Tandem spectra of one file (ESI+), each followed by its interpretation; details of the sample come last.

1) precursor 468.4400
468.443 100 C29H58NO3+ precursor
368.353 70 C23H46NO2+
328.322 12 C20H42NO2+
311.294 46 C20H39O2+
102.092 22 C5H12NO+
90.977 18
89.060 13
87.044 5 C4H7O2+
85.065 11 C5H9O+
80.948 16
73.029 12 C3H5O2+
64.978 14
62.061 17 C2H8NO+
57.070 5 C4H9+
ID: [M+H]+ of C29H57NO3; a weak lead is CCCCCCCCCCCCCCCCCC(=O)OCCN1C(C)(C)CC(O)CC1(C)C or something close to it. RT = 460 s.
Chance of each structure for C29H57NO3 [M+H]+: 0.40 CCCCCCCCCCCCCCCCCC(=O)OCCN1C(C)(C)CC(O)CC1(C)C; 0.60 not listed

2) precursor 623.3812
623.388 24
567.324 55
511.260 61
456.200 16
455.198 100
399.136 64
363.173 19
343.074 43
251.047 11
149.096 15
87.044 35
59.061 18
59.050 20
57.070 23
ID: Small ions: 87.044 C4H7O2+, 59.061 C2H7N2+, 59.050 C3H7O+, 57.070 C4H9+. No formula scored well. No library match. RT = 430 s

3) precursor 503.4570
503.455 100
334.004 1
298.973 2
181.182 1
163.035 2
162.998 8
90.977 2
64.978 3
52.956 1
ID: Tentative composition C30H60N2NaO2+. Another ion of the same compound would help confirm this. RT = 414 s

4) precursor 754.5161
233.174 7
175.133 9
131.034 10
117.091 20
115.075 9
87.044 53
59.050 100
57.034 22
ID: Small ions: 87.044 C4H7O2+, 59.050 C3H7O+, 57.034 C3H5O+. Candidate ion formulas, none certain: C45H73NO6P+, score 0.28. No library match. RT = 420 s

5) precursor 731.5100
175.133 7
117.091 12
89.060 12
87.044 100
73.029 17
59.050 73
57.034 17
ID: Candidate ion formulas, none certain: C43H71O9+, score 0.66. The first would be C43H70O9 as [M+H]+. Assuming C43H71O9+: peaks explained: 175.133 C9H19O3+, 117.091 C6H13O2+, 87.044 C4H7O2+, 73.029 C3H5O2+, 59.050 C3H7O+, 57.034 C3H5O+. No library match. RT = 398 s

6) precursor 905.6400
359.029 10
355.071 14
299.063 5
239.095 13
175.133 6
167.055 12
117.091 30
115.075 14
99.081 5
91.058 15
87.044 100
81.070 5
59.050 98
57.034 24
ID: Small ions: 87.044 C4H7O2+, 59.050 C3H7O+, 57.034 C3H5O+. No formula scored well. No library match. RT = 407 s

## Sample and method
Source: Homo sapiens
Instrument: Q Exactive
Sample metadata: extract: methanol; method: C18 positive ESI, Q Exactive; clinical group: healthy; material: urine
Data set: Amerindians UrbanizationGradient
